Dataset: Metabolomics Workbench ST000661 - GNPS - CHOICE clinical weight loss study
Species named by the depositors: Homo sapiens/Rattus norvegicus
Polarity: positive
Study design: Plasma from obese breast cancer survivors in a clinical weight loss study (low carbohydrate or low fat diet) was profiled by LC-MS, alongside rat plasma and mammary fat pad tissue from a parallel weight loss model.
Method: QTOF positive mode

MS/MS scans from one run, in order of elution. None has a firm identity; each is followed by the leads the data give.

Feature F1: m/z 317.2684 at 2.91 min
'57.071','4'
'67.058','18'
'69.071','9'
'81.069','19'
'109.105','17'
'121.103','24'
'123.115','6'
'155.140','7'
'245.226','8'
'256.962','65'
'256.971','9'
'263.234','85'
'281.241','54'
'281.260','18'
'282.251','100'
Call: Tentative composition C18H37O4+. Another ion of the same compound would help confirm this. Much of the strong signal is not assigned to this ion.

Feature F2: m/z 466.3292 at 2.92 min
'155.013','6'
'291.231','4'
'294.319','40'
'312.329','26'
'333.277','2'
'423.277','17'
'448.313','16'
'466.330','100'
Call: Composition C23H49NO6P+; not identified further. This scan alone may not settle the call.

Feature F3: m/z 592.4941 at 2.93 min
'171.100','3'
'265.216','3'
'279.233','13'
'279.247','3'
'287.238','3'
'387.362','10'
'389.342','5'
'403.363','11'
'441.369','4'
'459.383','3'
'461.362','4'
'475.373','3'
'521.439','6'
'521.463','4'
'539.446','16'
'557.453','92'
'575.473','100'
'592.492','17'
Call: Tentative composition C36H66NO5+. Another ion of the same compound would help confirm this.

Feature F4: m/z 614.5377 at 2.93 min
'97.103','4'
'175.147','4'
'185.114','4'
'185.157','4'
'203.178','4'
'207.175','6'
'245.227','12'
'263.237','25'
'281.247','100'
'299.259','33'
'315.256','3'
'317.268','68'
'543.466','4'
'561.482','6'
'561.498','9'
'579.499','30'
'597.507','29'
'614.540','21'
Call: Ion C36H72NO6+, likely [M+NH4]+ of C36H68O6; structure open. Estimated probability 0.89.
Annotated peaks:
  614.540: C36H72NO6+ precursor
  579.499: C36H67O5+ (loss of H2O + NH3)
  317.268: C18H37O4+
  299.259: C18H35O3+
  281.247: C18H33O2+
  263.237: C18H31O+
  245.227: C18H29+
  207.175: C14H23O+

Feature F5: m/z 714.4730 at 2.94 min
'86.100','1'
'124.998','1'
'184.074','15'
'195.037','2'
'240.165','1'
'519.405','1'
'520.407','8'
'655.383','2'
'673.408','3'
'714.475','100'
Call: Likely the lipid PS O-32:4 (C38H68NO9P, [M+H]+). Estimated probability 0.72.
Annotated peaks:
  714.475: C38H69NO9P+ precursor
  519.405: C32H55O5+
  184.074: C5H15NO4P+

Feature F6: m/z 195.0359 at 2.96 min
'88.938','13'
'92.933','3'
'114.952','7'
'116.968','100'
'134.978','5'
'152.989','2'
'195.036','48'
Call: Reads as inorganic or metal-containing ion. Estimated probability 0.80.

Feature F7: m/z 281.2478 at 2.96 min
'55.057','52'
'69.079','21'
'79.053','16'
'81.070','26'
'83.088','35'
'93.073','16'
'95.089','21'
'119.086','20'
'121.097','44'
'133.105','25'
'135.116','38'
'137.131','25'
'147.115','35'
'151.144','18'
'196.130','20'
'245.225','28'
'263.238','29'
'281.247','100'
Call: Mass differences fit H2O to 263.238. Fragments with one fitting formula: 135.116 C10H15+, 81.070 C6H9+.

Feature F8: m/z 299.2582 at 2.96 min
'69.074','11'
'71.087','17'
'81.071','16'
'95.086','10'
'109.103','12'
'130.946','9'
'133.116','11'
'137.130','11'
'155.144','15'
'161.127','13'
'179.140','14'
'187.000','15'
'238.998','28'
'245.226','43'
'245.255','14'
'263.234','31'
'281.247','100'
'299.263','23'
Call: Composition C18H35O3+; not identified further.

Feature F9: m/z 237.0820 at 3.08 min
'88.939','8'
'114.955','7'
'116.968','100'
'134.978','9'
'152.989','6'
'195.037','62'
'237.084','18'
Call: Probably not a sample metabolite as such: calcium adduct ion, CaC8H21O3S+. Estimated probability 0.93.

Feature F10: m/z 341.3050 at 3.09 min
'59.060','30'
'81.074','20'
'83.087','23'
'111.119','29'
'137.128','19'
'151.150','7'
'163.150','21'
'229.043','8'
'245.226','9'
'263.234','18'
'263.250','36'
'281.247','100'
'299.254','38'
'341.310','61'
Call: Tentative composition C21H41O3+.

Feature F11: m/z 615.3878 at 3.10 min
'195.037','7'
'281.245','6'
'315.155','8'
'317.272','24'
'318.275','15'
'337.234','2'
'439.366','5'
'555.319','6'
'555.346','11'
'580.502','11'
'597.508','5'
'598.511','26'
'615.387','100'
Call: Tentative composition C34H56NaO8+. Another ion of the same compound would help confirm this.

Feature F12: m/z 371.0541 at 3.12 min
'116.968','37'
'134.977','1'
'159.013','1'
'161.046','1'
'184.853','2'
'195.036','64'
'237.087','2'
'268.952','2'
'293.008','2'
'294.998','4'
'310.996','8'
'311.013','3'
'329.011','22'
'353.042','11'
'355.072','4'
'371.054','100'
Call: Reads as metal adduct ion. Estimated probability 0.78.

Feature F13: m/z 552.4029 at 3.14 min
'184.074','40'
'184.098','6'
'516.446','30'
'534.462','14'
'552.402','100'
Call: Ion C28H59NO7P+, likely [M+H]+ of C28H58NO7P; structure open. Estimated probability 0.83.
Annotated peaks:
  552.402: C28H59NO7P+ precursor
  184.098: C9H14NO3+
  184.074: C5H15NO4P+

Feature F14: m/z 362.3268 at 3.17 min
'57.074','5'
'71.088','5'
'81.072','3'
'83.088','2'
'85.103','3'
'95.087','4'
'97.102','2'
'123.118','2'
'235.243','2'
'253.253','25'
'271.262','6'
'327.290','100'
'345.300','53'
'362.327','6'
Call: Likely the lipid MG 17:0 (C20H40O4, [M+NH4]+). Estimated probability 0.83.
Annotated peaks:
  362.327: C20H44NO4+ precursor
  345.300: C20H41O4+ (loss of NH3)
  327.290: C20H39O3+ (loss of H2O + NH3)
  253.253: C17H33O+

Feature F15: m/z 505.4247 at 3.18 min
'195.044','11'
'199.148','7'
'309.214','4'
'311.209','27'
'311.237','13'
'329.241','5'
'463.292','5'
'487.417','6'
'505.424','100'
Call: Tentative composition C32H57O4+. Another ion of the same compound would help confirm this.
